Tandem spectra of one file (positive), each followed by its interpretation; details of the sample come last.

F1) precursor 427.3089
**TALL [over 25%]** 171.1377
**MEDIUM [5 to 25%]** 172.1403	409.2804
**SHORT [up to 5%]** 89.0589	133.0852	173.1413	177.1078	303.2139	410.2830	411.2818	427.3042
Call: Small ions: 171.1377 C10H19O2+. Formula candidates: C22H43N4O2S+ (54% of fragment height). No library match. It comes off at 294 s.

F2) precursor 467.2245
**TALL [over 25%]** 171.1373 [C10H19O2+]
**MEDIUM [5 to 25%]** 147.1174	453.3067	467.2238 [C22H36NaO9+ (precursor)]
**SHORT [up to 5%]** 127.1120	133.0862	148.1249	171.1061	172.1409	175.1097	205.1544	287.1630	303.2224	347.1778	391.1531	407.1993	409.1817	410.1982	454.3176
Call: Ion formula probably C22H36NaO9+. This scan alone may not settle the call. It comes off at 294 s.

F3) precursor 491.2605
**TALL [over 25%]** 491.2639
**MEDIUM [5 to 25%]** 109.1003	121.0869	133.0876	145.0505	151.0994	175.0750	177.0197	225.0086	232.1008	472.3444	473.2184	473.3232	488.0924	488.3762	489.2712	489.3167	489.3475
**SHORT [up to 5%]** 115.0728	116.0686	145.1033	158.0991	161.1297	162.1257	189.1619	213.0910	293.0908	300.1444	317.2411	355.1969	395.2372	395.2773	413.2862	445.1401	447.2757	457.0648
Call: Small ions: 145.0505 C7H5N4+, 109.1003 C8H13+. No formula scored well. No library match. It comes off at 296 s.

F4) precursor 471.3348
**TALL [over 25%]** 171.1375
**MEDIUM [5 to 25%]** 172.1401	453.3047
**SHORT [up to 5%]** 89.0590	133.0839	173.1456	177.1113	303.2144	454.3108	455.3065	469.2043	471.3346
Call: Small ions: 171.1375 C10H19O2+. Formula candidates: C24H47N4O3S+ (46% of fragment height). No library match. It comes off at 296 s.

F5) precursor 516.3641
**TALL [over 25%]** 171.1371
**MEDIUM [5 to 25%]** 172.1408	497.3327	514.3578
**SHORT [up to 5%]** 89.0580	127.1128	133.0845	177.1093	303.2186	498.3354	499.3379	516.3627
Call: Small ions: 171.1371 C10H19O2+. Formula candidates: C26H50N3O7+ (46% of fragment height). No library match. It comes off at 297 s.

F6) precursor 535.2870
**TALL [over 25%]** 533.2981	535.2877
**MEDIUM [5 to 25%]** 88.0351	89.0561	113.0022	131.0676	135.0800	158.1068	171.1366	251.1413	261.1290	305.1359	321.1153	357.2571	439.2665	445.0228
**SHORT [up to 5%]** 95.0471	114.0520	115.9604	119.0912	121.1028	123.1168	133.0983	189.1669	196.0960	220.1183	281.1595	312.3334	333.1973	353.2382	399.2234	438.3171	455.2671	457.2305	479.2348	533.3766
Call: Ion formula probably C27H44NaO9+. It comes off at 297 s.

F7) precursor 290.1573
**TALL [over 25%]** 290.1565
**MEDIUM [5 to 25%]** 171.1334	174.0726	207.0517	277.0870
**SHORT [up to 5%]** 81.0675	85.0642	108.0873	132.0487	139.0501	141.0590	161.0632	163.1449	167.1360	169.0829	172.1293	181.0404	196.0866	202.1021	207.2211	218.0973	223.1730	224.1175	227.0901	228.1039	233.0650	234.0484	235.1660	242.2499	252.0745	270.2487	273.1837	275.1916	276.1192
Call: Small ions: 139.0501 C6H7N2O2+, 85.0642 C5H9O+. No formula scored well. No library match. It comes off at 298 s.

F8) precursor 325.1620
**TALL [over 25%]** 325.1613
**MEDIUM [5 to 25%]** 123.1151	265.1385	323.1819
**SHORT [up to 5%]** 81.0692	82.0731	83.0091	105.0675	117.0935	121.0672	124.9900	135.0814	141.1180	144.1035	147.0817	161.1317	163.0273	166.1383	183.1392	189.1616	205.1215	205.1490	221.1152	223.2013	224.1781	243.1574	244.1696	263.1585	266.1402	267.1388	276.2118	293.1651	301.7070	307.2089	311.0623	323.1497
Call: Ion formula probably C15H26NaO6+. This scan alone may not settle the call. It comes off at 299 s.

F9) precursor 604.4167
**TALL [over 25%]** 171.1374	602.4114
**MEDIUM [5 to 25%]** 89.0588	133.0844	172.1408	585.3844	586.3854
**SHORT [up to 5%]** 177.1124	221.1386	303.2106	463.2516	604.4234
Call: Small ions: 171.1374 C10H19O2+, 89.0588 C4H9O2+. No formula scored well. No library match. It comes off at 299 s.

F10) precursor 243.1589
**TALL [over 25%]** 81.0674	123.1159 [C9H15+ (loss of C4H8O4)]
**MEDIUM [5 to 25%]** 82.0730	124.1192	164.1503	183.1452	243.1599 [C13H23O4+ (precursor)]
**SHORT [up to 5%]** 79.0534	95.0736	123.0253	182.1253	182.1728	184.1242	189.1456	207.1713
Call: Ion C13H23O4+, likely [M+H]+ of C13H22O4; structure open. This scan alone may not settle the call. It comes off at 299 s.

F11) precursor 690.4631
**TALL [over 25%]** 171.1371 [C10H19O2+ (*CCOC(=O)CCCCCCC)]	690.4636 [C32H68NO14+ (precursor)]
**MEDIUM [5 to 25%]** 89.0577	133.0851 [C6H13O3+ (*CCOCCOCCO)]	172.1403	673.4371
**SHORT [up to 5%]** 87.0418	173.1467	177.1122	215.1630	303.2259	343.2292	347.2422	551.3122	674.4461	675.4385
Call: Likely CCCCCCCC(=O)OCCOCCOCCOCCOCCOCCOCCOCCOCCOCCOCCOCCO (C32H64O14, [M+NH4]+). Class: Fatty Acyls. It comes off at 300 s.
Possible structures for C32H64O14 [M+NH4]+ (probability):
  CCCCCCCC(=O)OCCOCCOCCOCCOCCOCCOCCOCCOCCOCCOCCOCCO, p=0.78
  not listed, p=0.22

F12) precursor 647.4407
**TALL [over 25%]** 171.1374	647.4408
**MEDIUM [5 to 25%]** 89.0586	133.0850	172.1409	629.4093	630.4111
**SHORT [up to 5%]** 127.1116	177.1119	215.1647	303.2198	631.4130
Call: Small ions: 171.1374 C10H19O2+, 133.0850 C6H13O3+. Formula candidates: C40H59N2O5+ (56% of fragment height). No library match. It comes off at 301 s.

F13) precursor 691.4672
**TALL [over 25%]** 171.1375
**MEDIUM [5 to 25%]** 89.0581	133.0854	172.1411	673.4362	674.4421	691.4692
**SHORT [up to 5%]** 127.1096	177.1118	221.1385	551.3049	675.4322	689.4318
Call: Tentatively CCCCCCCC(=O)OCCOCCOCCOCCOCCOCCOCCOCCOCCOCCOCCOCCO (C32H64O14, [M+NH4]+). Class: Fatty Acyls. What was isolated is the M+1 isotope of that ion. It comes off at 301 s.

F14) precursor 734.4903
**TALL [over 25%]** 171.1374 [C10H19O2+ (*CCOC(=O)CCCCCCC)]	734.4893 [C34H72NO15+ (precursor)]
**MEDIUM [5 to 25%]** 89.0582	133.0857 [C6H13O3+ (*CCOCCOCCO)]	172.1416	717.4578 [C34H69O15+ (loss of NH3)]
**SHORT [up to 5%]** 177.1121	215.1622	221.1415	354.2198	391.2638	595.3271	718.4698
Call: Likely CCCCCCCC(=O)OCCOCCOCCOCCOCCOCCOCCOCCOCCOCCOCCOCCOCCO (C34H68O15, [M+NH4]+). Class: Fatty Acyls. It comes off at 301 s.
Possible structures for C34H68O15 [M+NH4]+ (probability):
  CCCCCCCC(=O)OCCOCCOCCOCCOCCOCCOCCOCCOCCOCCOCCOCCOCCO, p=0.74
  CCCCC(CC)C(=O)OCCOCCOCCOCCOCCOCCOCCOCCOCCOCCOCCOCCOCCO, p=0.04
  not listed, p=0.22

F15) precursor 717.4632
**TALL [over 25%]** 171.1371 [C10H19O2+]
**MEDIUM [5 to 25%]** 89.0584 [C4H9O2+]	133.0846 [C6H13O3+]	172.1407	177.1125	717.4620 [C34H69O15+ (precursor)]
**SHORT [up to 5%]** 87.0477	117.0882	127.1112	131.0688	221.1387	303.2123	336.2254	347.2471	391.2673	415.2678
Call: Ion formula probably C34H69O15+. This scan alone may not settle the call. It comes off at 302 s.
Possible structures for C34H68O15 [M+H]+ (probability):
  CCCCCCCC(=O)OCCOCCOCCOCCOCCOCCOCCOCCOCCOCCOCCOCCOCCO, p=0.09
  CCCCC(CC)C(=O)OCCOCCOCCOCCOCCOCCOCCOCCOCCOCCOCCOCCOCCO, p=0.08
  not listed, p=0.83

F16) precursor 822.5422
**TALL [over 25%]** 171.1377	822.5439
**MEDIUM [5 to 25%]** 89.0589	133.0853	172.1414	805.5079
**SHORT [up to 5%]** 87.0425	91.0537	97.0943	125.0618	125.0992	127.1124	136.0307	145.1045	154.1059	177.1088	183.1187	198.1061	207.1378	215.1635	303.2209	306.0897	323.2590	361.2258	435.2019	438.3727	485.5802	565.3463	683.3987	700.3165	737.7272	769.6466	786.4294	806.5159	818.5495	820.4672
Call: Small ions: 171.1377 C10H19O2+, 133.0853 C6H13O3+, 89.0589 C4H9O2+. No formula scored well. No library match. It comes off at 303 s.

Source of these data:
Organism: Homo sapiens
Acquired on: maXis
Study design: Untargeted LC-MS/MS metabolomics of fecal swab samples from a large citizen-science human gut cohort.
Clinical group: unhealthy (not otherwise specified)
Material: feces
Extract: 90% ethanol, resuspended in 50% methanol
Title: AmericanGut3K dataset
Keywords: Fecal
